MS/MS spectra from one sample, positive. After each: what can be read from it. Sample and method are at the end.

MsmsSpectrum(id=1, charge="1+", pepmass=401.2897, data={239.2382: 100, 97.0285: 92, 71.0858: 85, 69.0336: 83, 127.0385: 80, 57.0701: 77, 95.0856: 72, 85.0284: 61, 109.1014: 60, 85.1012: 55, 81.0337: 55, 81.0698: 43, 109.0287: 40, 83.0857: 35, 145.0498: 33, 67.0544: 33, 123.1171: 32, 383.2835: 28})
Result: Composition C22H41O6+; not identified further. Retention 15.7 min. Energy setting: 32.
Assigned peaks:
- 145.0498: C6H9O4+
- 127.0385: C6H7O3+
- 123.1171: C9H15+
- 109.1014: C8H13+
- 109.0287: C6H5O2+
- 97.0285: C5H5O2+
- 95.0856: C7H11+
- 85.1012: C6H13+
- 85.0284: C4H5O2+
- 83.0857: C6H11+
- 81.0698: C6H9+
- 81.0337: C5H5O+
- 71.0858: C5H11+
- 69.0336: C4H5O+
- 67.0544: C5H7+
- 57.0701: C4H9+

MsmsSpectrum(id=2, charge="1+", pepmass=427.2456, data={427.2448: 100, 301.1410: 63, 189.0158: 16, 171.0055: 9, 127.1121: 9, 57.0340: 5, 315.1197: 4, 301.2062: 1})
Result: Likely formula C24H36O5 ([M+Na]+, ion C24H36NaO5+). Class: Benzene and substituted derivatives. Retention 15.7 min. Energy setting: 32.
Possible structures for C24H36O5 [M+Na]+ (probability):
- 0.11 2-O-octanoyl 1-O-octyl benzene-1,2-dicarboxylate, CCCCCCCCOC(=O)c1ccccc1C(=O)OC(=O)CCCCCCC
- 0.06 CCCCC(CC)COC(=O)c1ccccc1C(=O)OCC(CC)CCC(C)=O (in silico)
- 0.83 something else
Assigned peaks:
- 427.2448: C24H36NaO5+ (precursor)
- 315.1197: C16H20NaO5+
- 301.1410: C16H22NaO4+
- 189.0158: C8H6NaO4+
- 127.1121: C8H15O+
- 57.0340: C3H5O+

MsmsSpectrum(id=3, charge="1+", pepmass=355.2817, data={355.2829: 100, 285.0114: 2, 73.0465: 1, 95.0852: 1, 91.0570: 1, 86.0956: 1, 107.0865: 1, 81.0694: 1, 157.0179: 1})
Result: Reads as siloxane background ion. Retention 15.7 min. Energy setting: 32.

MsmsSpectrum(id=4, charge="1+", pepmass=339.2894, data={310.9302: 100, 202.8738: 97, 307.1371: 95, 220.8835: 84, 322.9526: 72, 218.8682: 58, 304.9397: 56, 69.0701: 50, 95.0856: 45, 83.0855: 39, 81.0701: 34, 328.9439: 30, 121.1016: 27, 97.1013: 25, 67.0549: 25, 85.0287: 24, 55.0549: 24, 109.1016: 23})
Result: Small ions: 121.1016 C9H13+, 109.1016 C8H13+, 97.1013 C7H13+, 95.0856 C7H11+, 85.0287 C4H5O2+, 83.0855 C6H11+, 81.0701 C6H9+, 69.0701 C5H9+. Formula: undetermined. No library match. The spectrum may be mixed. Retention 15.8 min. Energy setting: 32.

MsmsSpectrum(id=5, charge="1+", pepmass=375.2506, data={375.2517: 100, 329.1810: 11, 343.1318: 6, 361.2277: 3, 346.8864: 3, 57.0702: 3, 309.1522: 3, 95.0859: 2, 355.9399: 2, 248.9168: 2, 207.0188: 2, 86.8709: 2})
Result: Composition C21H36NaO4+; not identified further. Another ion of the same compound would help confirm this. Retention 15.8 min. Energy setting: 32.

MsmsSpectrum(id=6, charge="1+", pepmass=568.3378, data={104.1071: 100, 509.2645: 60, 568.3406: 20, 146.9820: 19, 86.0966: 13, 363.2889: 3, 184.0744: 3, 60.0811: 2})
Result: Tentatively the lipid LPC 20:3 (C28H52NO7P, [M+Na]+). Retention 15.8 min. Energy setting: 32.
Assigned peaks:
- 568.3406: C28H52NNaO7P+ (precursor)
- 509.2645: C25H43NaO7P+ loss of C3H9N
- 146.9820: C2H5NaO4P+
- 104.1071: C5H14NO+
- 86.0966: C5H12N+

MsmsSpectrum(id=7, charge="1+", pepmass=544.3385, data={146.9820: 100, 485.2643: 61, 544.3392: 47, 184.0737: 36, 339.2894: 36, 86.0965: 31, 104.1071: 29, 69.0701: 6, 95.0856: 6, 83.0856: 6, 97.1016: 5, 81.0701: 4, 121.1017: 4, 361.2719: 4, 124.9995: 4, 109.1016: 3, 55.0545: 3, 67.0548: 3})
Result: Probably LPC 18:1, C26H52NO7P, as [M+Na]+. Retention 15.8 min. Energy setting: 32.
Assigned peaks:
- 544.3392: C26H52NNaO7P+ (precursor)
- 485.2643: C23H43NaO7P+ loss of C3H9N
- 339.2894: C21H39O3+
- 146.9820: C2H5NaO4P+
- 104.1071: C5H14NO+
- 97.1016: C7H13+
- 95.0856: C7H11+
- 86.0965: C5H12N+
- 83.0856: C6H11+
- 81.0701: C6H9+
- 69.0701: C5H9+

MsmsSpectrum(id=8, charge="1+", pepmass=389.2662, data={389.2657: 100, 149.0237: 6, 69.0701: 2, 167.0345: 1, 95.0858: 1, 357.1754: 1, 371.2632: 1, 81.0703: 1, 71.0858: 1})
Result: Composition C22H38NaO4+; not identified further. Another ion of the same compound would help confirm this. Retention 15.8 min. Energy setting: 32.

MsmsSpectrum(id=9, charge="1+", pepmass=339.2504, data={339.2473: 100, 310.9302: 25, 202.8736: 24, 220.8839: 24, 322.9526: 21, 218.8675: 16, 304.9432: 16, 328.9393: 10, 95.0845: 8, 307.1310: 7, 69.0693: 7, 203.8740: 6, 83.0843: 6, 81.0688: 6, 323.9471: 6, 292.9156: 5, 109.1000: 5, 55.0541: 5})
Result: Small ions: 55.0541 C4H7+. Formula: undetermined. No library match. The spectrum may be mixed. Retention 15.8 min. Energy setting: 32.

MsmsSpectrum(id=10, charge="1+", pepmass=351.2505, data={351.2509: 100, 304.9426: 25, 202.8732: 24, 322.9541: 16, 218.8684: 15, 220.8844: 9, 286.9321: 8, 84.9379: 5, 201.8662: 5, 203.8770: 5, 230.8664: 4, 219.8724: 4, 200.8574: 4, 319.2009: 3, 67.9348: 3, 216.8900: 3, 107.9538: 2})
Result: Composition C19H36NaO4+; not identified further. Another ion of the same compound would help confirm this. Retention 15.8 min. Energy setting: 32.

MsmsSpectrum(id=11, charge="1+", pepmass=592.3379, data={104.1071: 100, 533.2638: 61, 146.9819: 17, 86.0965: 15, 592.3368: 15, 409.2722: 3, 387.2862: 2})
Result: Tentatively the lipid LPC 22:5 (C30H52NO7P, [M+Na]+). Retention 15.8 min. Energy setting: 32.
Assigned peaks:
- 592.3368: C30H52NNaO7P+ (precursor)
- 533.2638: C27H43NaO7P+ loss of C3H9N
- 146.9819: C2H5NaO4P+
- 104.1071: C5H14NO+
- 86.0965: C5H12N+

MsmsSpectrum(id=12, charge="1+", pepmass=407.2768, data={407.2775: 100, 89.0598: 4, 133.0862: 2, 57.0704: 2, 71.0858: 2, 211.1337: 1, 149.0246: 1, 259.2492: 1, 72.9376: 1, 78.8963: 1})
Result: Tentative composition C22H40NaO5+. Another ion of the same compound would help confirm this. Retention 15.8 min. Energy setting: 32.
Assigned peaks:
- 407.2775: C22H40NaO5+ (precursor)
- 211.1337: C12H19O3+
- 71.0858: C5H11+
- 57.0704: C4H9+

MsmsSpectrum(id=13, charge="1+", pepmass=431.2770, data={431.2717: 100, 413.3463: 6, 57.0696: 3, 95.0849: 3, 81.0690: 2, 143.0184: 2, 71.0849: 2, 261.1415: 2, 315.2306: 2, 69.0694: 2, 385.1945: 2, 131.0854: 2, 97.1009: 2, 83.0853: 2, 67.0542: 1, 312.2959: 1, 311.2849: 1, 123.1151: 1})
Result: Small ions: 131.0854 C10H11+, 97.1009 C7H13+, 83.0853 C6H11+, 69.0694 C5H9+, 67.0542 C5H7+, 57.0696 C4H9+. Formula: undetermined. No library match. Retention 15.8 min. Energy setting: 32.

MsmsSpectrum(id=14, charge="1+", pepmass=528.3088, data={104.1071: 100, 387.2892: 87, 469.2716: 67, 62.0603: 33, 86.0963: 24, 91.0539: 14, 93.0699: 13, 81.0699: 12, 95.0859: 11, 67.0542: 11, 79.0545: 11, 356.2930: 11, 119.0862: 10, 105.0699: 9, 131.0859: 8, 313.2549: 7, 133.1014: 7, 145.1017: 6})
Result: Tentatively the lipid LPE 22:5 (C27H46NO7P, [M+H]+). Retention 15.8 min. Energy setting: 32.
Assigned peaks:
- 469.2716: C25H42O6P+ loss of C2H5NO
- 387.2892: C25H39O3+
- 145.1017: C11H13+
- 133.1014: C10H13+
- 131.0859: C10H11+
- 119.0862: C9H11+
- 105.0699: C8H9+
- 104.1071: C5H14NO+
- 95.0859: C7H11+
- 93.0699: C7H9+
- 91.0539: C7H7+
- 86.0963: C5H12N+
- 81.0699: C6H9+
- 79.0545: C6H7+
- 67.0542: C5H7+
- 62.0603: C2H8NO+

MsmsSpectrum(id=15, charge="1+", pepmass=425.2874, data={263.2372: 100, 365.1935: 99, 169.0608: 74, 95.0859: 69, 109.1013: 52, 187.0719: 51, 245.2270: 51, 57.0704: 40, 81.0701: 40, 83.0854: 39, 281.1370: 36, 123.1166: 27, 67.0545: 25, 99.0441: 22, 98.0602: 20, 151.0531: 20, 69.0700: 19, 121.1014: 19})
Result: Small ions: 169.0608 C7H9N2O3+, 123.1166 C9H15+, 121.1014 C9H13+, 109.1013 C8H13+, 99.0441 C5H7O2+, 98.0602 C5H8NO+, 95.0859 C7H11+, 83.0854 C6H11+, 81.0701 C6H9+, 69.0700 C5H9+, 67.0545 C5H7+, 57.0704 C4H9+. Formula: undetermined. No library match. Retention 15.8 min. Energy setting: 32.

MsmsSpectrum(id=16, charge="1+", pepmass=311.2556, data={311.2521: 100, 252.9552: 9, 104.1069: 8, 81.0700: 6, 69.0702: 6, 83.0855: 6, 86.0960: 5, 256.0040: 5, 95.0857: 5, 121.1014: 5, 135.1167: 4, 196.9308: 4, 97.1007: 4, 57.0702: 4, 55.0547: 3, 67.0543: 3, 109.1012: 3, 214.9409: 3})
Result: Small ions: 109.1012 C8H13+, 104.1069 C5H14NO+, 95.0857 C7H11+, 86.0960 C5H12N+, 83.0855 C6H11+, 81.0700 C6H9+, 69.0702 C5H9+, 67.0543 C5H7+, 57.0702 C4H9+, 55.0547 C4H7+. Often a marker: 104.1069 (choline), 86.0960 (leucine or isoleucine immonium); isomers are possible. Formula: undetermined. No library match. Retention 15.8 min. Energy setting: 32.

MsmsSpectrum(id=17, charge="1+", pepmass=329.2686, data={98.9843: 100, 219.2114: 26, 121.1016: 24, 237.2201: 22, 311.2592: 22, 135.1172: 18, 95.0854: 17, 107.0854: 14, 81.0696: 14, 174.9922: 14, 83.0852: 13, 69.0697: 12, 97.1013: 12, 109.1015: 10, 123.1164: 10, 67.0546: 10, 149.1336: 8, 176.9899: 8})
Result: Composition C19H37O4+; not identified further. Class: Glycerolipids. The spectrum may be mixed. Retention 15.8 min. Energy setting: 32.
Assigned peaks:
- 311.2592: C19H35O3+ loss of H2O
- 219.2114: C16H27+
- 149.1336: C11H17+
- 135.1172: C10H15+
- 123.1164: C9H15+
- 121.1016: C9H13+
- 109.1015: C8H13+
- 107.0854: C8H11+
- 97.1013: C7H13+
- 95.0854: C7H11+
- 83.0852: C6H11+
- 81.0696: C6H9+
- 69.0697: C5H9+
- 67.0546: C5H7+

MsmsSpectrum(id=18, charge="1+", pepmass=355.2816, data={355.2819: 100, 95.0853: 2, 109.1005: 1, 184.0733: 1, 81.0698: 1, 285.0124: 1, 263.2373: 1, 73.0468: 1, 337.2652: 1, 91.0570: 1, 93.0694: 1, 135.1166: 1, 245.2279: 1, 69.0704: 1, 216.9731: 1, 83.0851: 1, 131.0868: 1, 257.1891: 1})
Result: Reads as siloxane background ion. This scan alone may not settle the call. Retention 15.8 min. Energy setting: 32.

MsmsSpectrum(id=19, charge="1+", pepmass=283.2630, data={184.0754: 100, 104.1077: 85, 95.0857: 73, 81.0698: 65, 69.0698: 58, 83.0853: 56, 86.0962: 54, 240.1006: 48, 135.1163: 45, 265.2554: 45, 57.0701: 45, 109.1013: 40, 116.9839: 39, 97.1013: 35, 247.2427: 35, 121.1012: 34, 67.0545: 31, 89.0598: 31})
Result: Losses from the precursor: 2 H2O to 247.2427. Small ions: 109.1013 C8H13+, 97.1013 C7H13+, 95.0857 C7H11+, 89.0598 C4H9O2+, 83.0853 C6H11+, 81.0698 C6H9+, 69.0698 C5H9+, 67.0545 C5H7+, 57.0701 C4H9+. Often a marker: 89.0598 (polyethylene glycol unit); isomers are possible. Formula: undetermined. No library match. Retention 15.8 min. Energy setting: 32.

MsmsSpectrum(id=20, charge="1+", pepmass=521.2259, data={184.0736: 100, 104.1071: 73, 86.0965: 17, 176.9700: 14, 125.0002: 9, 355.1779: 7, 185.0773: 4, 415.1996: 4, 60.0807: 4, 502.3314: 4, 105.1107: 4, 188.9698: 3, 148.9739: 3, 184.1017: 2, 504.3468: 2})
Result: Small ions: 104.1071 C5H14NO+, 86.0965 C5H12N+. Often a marker: 104.1071 (choline); isomers are possible. Tentative formulas, best first: C24H38KN2O8+ 0.15; C23H38ClN2O9+ 0.11; C22H38N2O10P+ 0.08. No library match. The spectrum may be mixed. Retention 15.8 min. Energy setting: 32.

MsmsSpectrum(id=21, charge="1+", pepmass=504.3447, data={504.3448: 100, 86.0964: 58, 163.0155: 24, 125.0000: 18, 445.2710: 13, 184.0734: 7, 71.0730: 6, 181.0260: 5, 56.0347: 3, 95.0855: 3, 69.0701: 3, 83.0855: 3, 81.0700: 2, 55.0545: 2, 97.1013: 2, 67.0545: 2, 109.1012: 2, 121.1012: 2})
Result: Tentative composition C26H51NO6P+. Class: Glycerophospholipids. Retention 15.8 min. Energy setting: 32.
Assigned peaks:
- 504.3448: C26H51NO6P+ (precursor)
- 445.2710: C23H42O6P+ loss of C3H9N
- 184.0734: C5H15NO4P+
- 181.0260: C5H10O5P+
- 163.0155: C5H8O4P+
- 125.0000: C2H6O4P+
- 95.0855: C7H11+
- 86.0964: C5H12N+
- 83.0855: C6H11+
- 81.0700: C6H9+
- 69.0701: C5H9+

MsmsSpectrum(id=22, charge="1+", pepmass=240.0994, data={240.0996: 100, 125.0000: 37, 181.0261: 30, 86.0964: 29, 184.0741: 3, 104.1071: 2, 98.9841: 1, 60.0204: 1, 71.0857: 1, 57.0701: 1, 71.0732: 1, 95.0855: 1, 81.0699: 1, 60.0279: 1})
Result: [M]+ of C8H19NO5P; a weak lead is C[N+](C)(C)CCOP(=O)(O)OCCC=O or something close to it. Class: Organic phosphoric acids and derivatives. Retention 15.8 min. Energy setting: 32.
Possible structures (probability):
- 0.30 Glycero-3-phosphocholine, C[N+](C)(C)CCOP(=O)([O-])OCC(O)CO as [M+H-H2O]+
- 0.21 C[N+](C)(C)CCOP(=O)(O)OCCC=O as [M]+
- 0.06 C[N+](C)(C)CCOP(=O)([O-])OCC1CO1 as [M+H]+
- 0.06 2-oxopropyl 2-(trimethylazaniumyl)ethyl phosphate, CC(=O)COP(=O)([O-])OCC[N+](C)(C)C as [M]+
- 0.37 something else
Assigned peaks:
- 240.0996: C8H19NO5P+ (precursor)
- 184.0741: C5H15NO4P+ loss of C3H4O
- 181.0261: C5H10O5P+ loss of C3H9N
- 125.0000: C2H6O4P+
- 104.1071: C5H14NO+
- 86.0964: C5H12N+

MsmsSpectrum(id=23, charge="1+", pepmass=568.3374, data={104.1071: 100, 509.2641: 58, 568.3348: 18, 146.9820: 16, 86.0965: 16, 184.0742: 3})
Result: Tentatively the lipid LPC 20:3 (C28H52NO7P, [M+Na]+). Retention 15.8 min. Energy setting: 32.
Assigned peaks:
- 568.3348: C28H52NNaO7P+ (precursor)
- 509.2641: C25H43NaO7P+ loss of C3H9N
- 146.9820: C2H5NaO4P+
- 104.1071: C5H14NO+
- 86.0965: C5H12N+

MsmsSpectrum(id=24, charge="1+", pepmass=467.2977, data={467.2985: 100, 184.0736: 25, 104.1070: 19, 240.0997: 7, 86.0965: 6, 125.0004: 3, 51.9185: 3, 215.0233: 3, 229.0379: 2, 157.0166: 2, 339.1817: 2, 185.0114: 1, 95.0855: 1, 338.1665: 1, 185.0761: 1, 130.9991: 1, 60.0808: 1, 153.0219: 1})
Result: Small ions: 104.1070 C5H14NO+, 95.0855 C7H11+, 86.0965 C5H12N+. Often a marker: 104.1070 (choline); isomers are possible. Formula: undetermined. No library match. Retention 15.8 min. Energy setting: 32.

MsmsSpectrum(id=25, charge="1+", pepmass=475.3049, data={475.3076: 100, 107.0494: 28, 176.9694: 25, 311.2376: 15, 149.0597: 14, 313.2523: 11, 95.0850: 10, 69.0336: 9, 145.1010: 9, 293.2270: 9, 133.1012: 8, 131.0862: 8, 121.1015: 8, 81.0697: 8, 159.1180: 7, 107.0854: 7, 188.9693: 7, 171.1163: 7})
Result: Tentative composition C28H43O6+. This scan alone may not settle the call. Retention 15.8 min. Energy setting: 32.
Assigned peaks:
- 475.3076: C28H43O6+ (precursor)
- 313.2523: C22H33O+
- 311.2376: C22H31O+
- 293.2270: C22H29+
- 171.1163: C13H15+
- 149.0597: C9H9O2+
- 145.1010: C11H13+
- 133.1012: C10H13+
- 131.0862: C10H11+
- 121.1015: C9H13+
- 107.0854: C8H11+
- 107.0494: C7H7O+
- 95.0850: C7H11+
- 81.0697: C6H9+
- 69.0336: C4H5O+

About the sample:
Source: Homo sapiens
Mass spectrometer: Thermo Q Exactive HF-X Orbitrap
Run type: standard
Material: NIST SRM 1950 blood plasma
Sample: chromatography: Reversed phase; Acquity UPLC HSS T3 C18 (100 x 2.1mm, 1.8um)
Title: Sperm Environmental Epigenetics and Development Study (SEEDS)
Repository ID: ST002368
